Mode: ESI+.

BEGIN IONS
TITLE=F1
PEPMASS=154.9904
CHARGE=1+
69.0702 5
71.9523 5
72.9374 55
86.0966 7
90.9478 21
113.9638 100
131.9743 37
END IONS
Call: Likely inorganic or metal-containing ion. It comes off at 164 s.

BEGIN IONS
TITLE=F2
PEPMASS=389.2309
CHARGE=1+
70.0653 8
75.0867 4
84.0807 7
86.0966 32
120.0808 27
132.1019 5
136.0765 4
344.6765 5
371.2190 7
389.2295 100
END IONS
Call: Fragments with one fitting formula: 132.1019 C6H14NO2+, 120.0808 C8H10N+, 86.0966 C5H12N+, 84.0807 C5H10N+, 70.0653 C4H8N+. Candidate ion formulas, none certain: C22H30N4NaO+ (69% of fragment height). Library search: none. It comes off at 178 s.

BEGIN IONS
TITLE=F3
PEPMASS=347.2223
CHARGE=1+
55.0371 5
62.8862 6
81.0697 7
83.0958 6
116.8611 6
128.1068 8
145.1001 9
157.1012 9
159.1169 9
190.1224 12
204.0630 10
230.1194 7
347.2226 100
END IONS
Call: Composition C21H31O4+; not identified further. A better scan would help confirm this. It comes off at 187 s.

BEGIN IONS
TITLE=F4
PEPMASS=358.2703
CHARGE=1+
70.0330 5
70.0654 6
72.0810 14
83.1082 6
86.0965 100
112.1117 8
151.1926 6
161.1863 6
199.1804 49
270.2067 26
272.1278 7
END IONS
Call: C18H36N3O4+; most likely C18H35N3O4 as [M+H]+. No structure assigned. It comes off at 185 s.
Assigned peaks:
- m/z 70.0654 C4H8N+
- m/z 72.0810 C4H10N+
- m/z 86.0965 C5H12N+
- m/z 112.1117 C7H14N+
- m/z 199.1804 C11H23N2O+
- m/z 270.2067 C15H28NO3+
Possible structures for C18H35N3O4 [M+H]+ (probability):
- Leu-leu-leu, CC(C)CC(N)C(=O)NC(CC(C)C)C(=O)NC(CC(C)C)C(=O)O 15%
- Ile-Ile-Ile, CCC(C)C(N)C(=O)NC(C(=O)NC(C(=O)O)C(C)CC)C(C)CC 4%
- none of these 81%

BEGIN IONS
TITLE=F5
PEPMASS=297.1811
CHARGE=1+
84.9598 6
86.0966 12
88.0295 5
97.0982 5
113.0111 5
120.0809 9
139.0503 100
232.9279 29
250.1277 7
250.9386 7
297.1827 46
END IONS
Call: C15H25N2O4+; most likely C15H24N2O4 as [M+H]+. No structure assigned. A better scan would help confirm this. It comes off at 168 s.
Assigned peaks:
- m/z 86.0966 C5H12N+
- m/z 120.0809 C8H10N+
- m/z 139.0503 C6H7N2O2+
- m/z 297.1827 precursor
Possible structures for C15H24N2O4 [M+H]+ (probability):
- CCOC(=O)c1cnn(C)c1COC1CCCC(OC)C1 10%
- none of these 90%

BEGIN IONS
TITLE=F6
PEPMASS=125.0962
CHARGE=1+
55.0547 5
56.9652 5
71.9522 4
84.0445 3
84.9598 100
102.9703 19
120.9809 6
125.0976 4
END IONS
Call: Ion formula probably C8H13O+. A better scan would help confirm this. Some main peaks are unassigned, so the spectrum may be mixed. It comes off at 196 s.

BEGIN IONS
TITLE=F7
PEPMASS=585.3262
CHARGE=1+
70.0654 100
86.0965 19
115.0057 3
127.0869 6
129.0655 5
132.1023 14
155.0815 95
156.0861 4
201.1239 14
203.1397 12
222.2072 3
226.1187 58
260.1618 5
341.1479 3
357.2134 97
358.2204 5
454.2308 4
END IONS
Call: C26H45N6O9+; most likely C26H44N6O9 as [M+H]+. No structure assigned. Class: Polypeptides. It comes off at 181 s.
Assigned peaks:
- m/z 70.0654 C4H8N+
- m/z 86.0965 C5H12N+
- m/z 127.0869 C6H11N2O+
- m/z 129.0655 C5H9N2O2+
- m/z 132.1023 C6H14NO2+
- m/z 155.0815 C7H11N2O2+
- m/z 201.1239 C9H17N2O3+
- m/z 203.1397 C9H19N2O3+
- m/z 226.1187 C10H16N3O3+

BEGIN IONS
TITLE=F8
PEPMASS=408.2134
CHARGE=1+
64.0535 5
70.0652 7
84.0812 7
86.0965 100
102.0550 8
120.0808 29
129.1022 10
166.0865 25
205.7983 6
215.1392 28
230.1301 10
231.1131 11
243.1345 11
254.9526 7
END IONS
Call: [M+H]+ of C20H29N3O6; a weak lead is Ile-Glu-Phe, CCC(C)C(N)C(=O)NC(CCC(=O)O)C(=O)NC(Cc1ccccc1)C(=O)O or something close to it. It comes off at 176 s.
Assigned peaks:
- m/z 70.0652 C4H8N+
- m/z 84.0812 C5H10N+
- m/z 86.0965 C5H12N+
- m/z 102.0550 C4H8NO2+
- m/z 120.0808 C8H10N+
- m/z 129.1022 C6H13N2O+
- m/z 166.0865 C9H12NO2+
- m/z 215.1392 C10H19N2O3+
- m/z 230.1301 C15H18O2+•
- m/z 231.1131 C13H15N2O2+
- m/z 243.1345 C11H19N2O4+
Possible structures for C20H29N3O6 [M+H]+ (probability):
- Ile-Glu-Phe, CCC(C)C(N)C(=O)NC(CCC(=O)O)C(=O)NC(Cc1ccccc1)C(=O)O 34%
- Leu-Glu-Phe, CC(C)CC(N)C(=O)NC(CCC(=O)O)C(=O)NC(Cc1ccccc1)C(=O)O 9%
- Glu-Ile-Phe, CCC(C)C(NC(=O)C(N)CCC(=O)O)C(=O)NC(Cc1ccccc1)C(=O)O 4%
- none of these 53%

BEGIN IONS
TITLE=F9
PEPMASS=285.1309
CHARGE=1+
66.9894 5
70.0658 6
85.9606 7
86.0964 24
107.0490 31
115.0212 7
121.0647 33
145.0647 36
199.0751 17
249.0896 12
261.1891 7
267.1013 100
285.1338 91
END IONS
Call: Probably not a sample metabolite as such: calcium adduct ion, CaC12H25N2OS+. It comes off at 188 s.

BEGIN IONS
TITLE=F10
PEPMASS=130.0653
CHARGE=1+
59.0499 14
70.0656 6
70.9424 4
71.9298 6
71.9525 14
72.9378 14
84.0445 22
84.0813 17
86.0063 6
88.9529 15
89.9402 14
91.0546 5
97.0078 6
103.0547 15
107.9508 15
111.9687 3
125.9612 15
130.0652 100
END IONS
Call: Composition C9H8N+; not identified further. This ion alone may not settle the call. Some main peaks are unassigned, so the spectrum may be mixed. It comes off at 178 s.

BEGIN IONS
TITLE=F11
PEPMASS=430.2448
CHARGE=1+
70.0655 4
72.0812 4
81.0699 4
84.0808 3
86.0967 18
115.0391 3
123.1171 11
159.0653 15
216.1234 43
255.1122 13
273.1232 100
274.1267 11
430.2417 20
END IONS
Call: Ion formula probably C21H36NO8+. A better scan would help confirm this. It comes off at 188 s.

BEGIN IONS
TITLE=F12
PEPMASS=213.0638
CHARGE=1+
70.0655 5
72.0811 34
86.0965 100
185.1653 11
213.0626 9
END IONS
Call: Ion formula probably C10H10N2NaO2+. This ion alone may not settle the call. Some main peaks are unassigned, so the spectrum may be mixed. It comes off at 173 s.

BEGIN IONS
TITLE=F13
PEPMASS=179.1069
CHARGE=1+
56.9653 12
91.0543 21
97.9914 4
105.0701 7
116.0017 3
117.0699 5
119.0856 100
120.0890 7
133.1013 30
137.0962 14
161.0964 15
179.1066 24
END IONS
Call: C11H15O2+; most likely C11H14O2 as [M+H]+. No structure assigned. It comes off at 164 s.
Assigned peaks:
- m/z 91.0543 C7H7+
- m/z 105.0701 C8H9+
- m/z 117.0699 C9H9+
- m/z 119.0856 C9H11+
- m/z 133.1013 C10H13+
- m/z 137.0962 C9H13O+
- m/z 161.0964 C11H13O+
- m/z 179.1066 precursor

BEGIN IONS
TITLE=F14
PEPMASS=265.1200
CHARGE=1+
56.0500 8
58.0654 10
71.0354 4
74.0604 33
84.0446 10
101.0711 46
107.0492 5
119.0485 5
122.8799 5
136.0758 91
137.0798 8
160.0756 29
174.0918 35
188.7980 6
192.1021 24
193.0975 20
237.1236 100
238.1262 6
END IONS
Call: Fragments with one fitting formula: 136.0758 C8H10NO+, 107.0492 C7H7O+, 101.0711 C4H9N2O+, 84.0446 C4H6NO+, 74.0604 C3H8NO+, 58.0654 C3H8N+, 56.0500 C3H6N+. Formula: undetermined. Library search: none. It comes off at 163 s.

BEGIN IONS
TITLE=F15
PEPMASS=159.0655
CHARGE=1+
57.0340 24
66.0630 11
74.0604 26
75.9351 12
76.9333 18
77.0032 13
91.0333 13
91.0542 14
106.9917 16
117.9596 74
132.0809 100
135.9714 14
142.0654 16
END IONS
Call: Ion formula probably C7H11O4+. A better scan would help confirm this. It comes off at 181 s.

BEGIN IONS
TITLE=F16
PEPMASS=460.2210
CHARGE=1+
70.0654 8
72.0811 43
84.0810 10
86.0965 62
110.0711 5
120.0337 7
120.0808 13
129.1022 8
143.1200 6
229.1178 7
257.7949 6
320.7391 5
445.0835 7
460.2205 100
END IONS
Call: Ion formula probably C25H31N3NaO4+. A better scan would help confirm this. It comes off at 182 s.
Assigned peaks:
- m/z 70.0654 C4H8N+
- m/z 72.0811 C4H10N+
- m/z 84.0810 C5H10N+
- m/z 86.0965 C5H12N+
- m/z 110.0711 C5H8N3+
- m/z 120.0808 C8H10N+
- m/z 129.1022 C6H13N2O+
- m/z 229.1178 C10H17N2O4+
- m/z 460.2205 precursor
Possible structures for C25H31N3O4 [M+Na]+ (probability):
- Dicoumaroyl Spermidine, O=C(C=Cc1ccc(O)cc1)NCCCCNCCCNC(=O)C=Cc1ccc(O)cc1 10%
- O=C1CC(c2ccc(O)cc2)NCCCN(C(=O)C=Cc2ccc(O)cc2)CCCCN1 9%
- Lunarine, O=C1CCC23C=CC(=O)NCCCCNCCCNC(=O)C=Cc4ccc(c2c4)OC3C1 6%
- none of these 75%

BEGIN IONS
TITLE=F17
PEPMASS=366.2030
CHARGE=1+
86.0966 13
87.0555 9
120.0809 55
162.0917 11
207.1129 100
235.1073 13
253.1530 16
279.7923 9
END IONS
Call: C18H28N3O5+; most likely C18H27N3O5 as [M+H]+. No structure assigned. Class: Polypeptides. It comes off at 179 s.
Assigned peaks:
- m/z 86.0966 C5H12N+
- m/z 87.0555 C3H7N2O+
- m/z 120.0809 C8H10N+
- m/z 162.0917 C10H12NO+
- m/z 207.1129 C11H15N2O2+
- m/z 235.1073 C12H15N2O3+
Possible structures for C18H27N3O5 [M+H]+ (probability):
- Ser-Phe-Leu, CC(C)CC(NC(=O)C(Cc1ccccc1)NC(=O)C(N)CO)C(=O)O 20%
- Ser-Phe-Ile, CCC(C)C(NC(=O)C(Cc1ccccc1)NC(=O)C(N)CO)C(=O)O 14%
- none of these 66%

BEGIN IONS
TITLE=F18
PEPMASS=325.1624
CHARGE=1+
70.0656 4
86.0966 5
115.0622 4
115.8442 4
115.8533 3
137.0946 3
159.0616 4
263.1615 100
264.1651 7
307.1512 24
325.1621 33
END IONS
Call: Composition C15H26NaO6+; not identified further. A better scan would help confirm this. It comes off at 177 s.
Assigned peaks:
- m/z 263.1615 C14H24NaO3+
- m/z 307.1512 C15H24NaO5+
- m/z 325.1621 precursor

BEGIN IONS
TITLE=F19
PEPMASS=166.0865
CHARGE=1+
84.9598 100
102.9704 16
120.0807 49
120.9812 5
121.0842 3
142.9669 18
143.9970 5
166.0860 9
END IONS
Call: Composition C9H12NO2+; not identified further. Some main peaks are unassigned, so the spectrum may be mixed. It comes off at 187 s.

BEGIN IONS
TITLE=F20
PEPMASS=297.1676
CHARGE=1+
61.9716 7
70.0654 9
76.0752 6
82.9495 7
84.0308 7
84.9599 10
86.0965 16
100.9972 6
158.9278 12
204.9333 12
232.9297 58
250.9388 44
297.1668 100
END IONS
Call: Likely inorganic or metal-containing ion. It comes off at 200 s.

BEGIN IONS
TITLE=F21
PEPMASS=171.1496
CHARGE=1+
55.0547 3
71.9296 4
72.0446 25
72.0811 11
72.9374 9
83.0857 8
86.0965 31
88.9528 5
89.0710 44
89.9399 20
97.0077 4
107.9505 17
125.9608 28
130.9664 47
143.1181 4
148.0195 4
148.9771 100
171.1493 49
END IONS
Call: Ion formula probably C9H19N2O+. Some main peaks are unassigned, so the spectrum may be mixed. It comes off at 170 s.

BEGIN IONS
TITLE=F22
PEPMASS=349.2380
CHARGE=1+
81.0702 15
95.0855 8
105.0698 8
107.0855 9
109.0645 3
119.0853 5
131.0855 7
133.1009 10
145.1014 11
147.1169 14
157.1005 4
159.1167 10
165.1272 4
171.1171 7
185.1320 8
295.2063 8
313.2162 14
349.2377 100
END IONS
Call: Tentatively Alfadolone, CC12CC(=O)C3C(CCC4CC(O)CCC43C)C1CCC2C(=O)CO (C21H32O4, [M+H]+). Class: Steroids and steroid derivatives. It comes off at 199 s.
Assigned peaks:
- m/z 81.0702 C6H9+
- m/z 95.0855 C7H11+
- m/z 105.0698 C8H9+
- m/z 107.0855 C8H11+
- m/z 109.0645 C7H9O+
- m/z 119.0853 C9H11+
- m/z 131.0855 C10H11+
- m/z 133.1009 C10H13+
- m/z 145.1014 C11H13+
- m/z 147.1169 C11H15+
- m/z 157.1005 C12H13+
- m/z 159.1167 C12H15+
- m/z 165.1272 C11H17O+
- m/z 171.1171 C13H15+
- m/z 185.1320 C14H17+
- m/z 295.2063 C21H27O+
- m/z 313.2162 C21H29O2+
- m/z 349.2377 precursor
Possible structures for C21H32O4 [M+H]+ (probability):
- Alfadolone, CC12CC(=O)C3C(CCC4CC(O)CCC43C)C1CCC2C(=O)CO 65%
- 17alpha,21-Dihydroxypregnenolone, CC12CCC(O)CC1=CCC1C2CCC2(C)C1CCC2(O)C(=O)CO 8%
- CC12CC(O)C3C(CCC4=CCCC(O)C43C)C1CCC2C(=O)CO 5%
- CC(=O)C1=CCC2C3CCC4CC(O)CCC4(C)C3C(O)C(O)C12C 4%
- none of these 18%

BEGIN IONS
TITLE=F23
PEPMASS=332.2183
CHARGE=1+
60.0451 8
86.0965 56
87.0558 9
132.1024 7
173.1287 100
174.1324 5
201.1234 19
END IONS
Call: [M+H]+ of C15H29N3O5; a weak lead is Ser-Ile-Leu, CCC(C)C(NC(=O)C(N)CO)C(=O)NC(CC(C)C)C(=O)O or something close to it. Class: Carboxylic acids and derivatives. It comes off at 165 s.
Assigned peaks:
- m/z 60.0451 C2H6NO+
- m/z 86.0965 C5H12N+
- m/z 87.0558 C3H7N2O+
- m/z 132.1024 C6H14NO2+
- m/z 173.1287 C8H17N2O2+
- m/z 201.1234 C9H17N2O3+
Possible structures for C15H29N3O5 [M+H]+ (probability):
- Ser-Ile-Ile, CCC(C)C(NC(=O)C(NC(=O)C(N)CO)C(C)CC)C(=O)O 16%
- Ser-Ile-Leu, CCC(C)C(NC(=O)C(N)CO)C(=O)NC(CC(C)C)C(=O)O 10%
- Ser-Leu-Leu, CC(C)CC(NC(=O)C(CC(C)C)NC(=O)C(N)CO)C(=O)O 4%
- Ser-Leu-Ile, CCC(C)C(NC(=O)C(CC(C)C)NC(=O)C(N)CO)C(=O)O 4%
- none of these 66%

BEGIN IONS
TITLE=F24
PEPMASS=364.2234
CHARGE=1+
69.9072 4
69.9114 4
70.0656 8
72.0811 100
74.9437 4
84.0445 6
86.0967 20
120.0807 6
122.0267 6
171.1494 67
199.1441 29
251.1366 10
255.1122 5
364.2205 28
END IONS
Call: Likely Val-Val-Phe, CC(C)C(N)C(=O)NC(C(=O)NC(Cc1ccccc1)C(=O)O)C(C)C or a close isomer (C19H29N3O4, [M+H]+). Class: Polypeptides. It comes off at 169 s.
Assigned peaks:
- m/z 70.0656 C4H8N+
- m/z 72.0811 C4H10N+
- m/z 84.0445 C4H6NO+
- m/z 86.0967 C5H12N+
- m/z 120.0807 C8H10N+
- m/z 171.1494 C9H19N2O+
- m/z 199.1441 C10H19N2O2+
- m/z 364.2205 precursor
Possible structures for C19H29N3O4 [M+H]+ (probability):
- Val-Val-Phe, CC(C)C(N)C(=O)NC(C(=O)NC(Cc1ccccc1)C(=O)O)C(C)C 74%
- none of these 26%

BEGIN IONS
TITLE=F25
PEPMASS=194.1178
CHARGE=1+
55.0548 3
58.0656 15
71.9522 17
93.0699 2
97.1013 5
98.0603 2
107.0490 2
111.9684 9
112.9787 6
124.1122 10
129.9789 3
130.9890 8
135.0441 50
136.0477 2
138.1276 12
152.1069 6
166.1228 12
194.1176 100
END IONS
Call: C11H16NO2+; most likely C11H16NO2 as [M]+. No structure assigned. It comes off at 180 s.
Assigned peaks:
- m/z 55.0548 C4H7+
- m/z 58.0656 C3H8N+
- m/z 93.0699 C7H9+
- m/z 97.1013 C7H13+
- m/z 98.0603 C5H8NO+
- m/z 124.1122 C8H14N+
- m/z 135.0441 C8H7O2+
- m/z 138.1276 C9H16N+
- m/z 152.1069 C9H14NO+
- m/z 166.1228 C10H16NO+
- m/z 194.1176 precursor
Possible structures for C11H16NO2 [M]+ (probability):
- (4-carboxyphenyl)methyl-trimethylazanium, C[N+](C)(C)Cc1ccc(C(=O)O)cc1 48%
- (3-carboxyphenyl)methyl-trimethylazanium, C[N+](C)(C)Cc1cccc(C(=O)O)c1 3%
- none of these 49%

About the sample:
Organism: Rattus
Acquired on: Q Exactive
Preparation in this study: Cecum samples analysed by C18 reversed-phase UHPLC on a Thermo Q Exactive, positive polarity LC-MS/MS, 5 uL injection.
Material: cecum
Method: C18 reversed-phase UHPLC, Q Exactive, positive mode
Project: SEED - Rat Cecum
Repository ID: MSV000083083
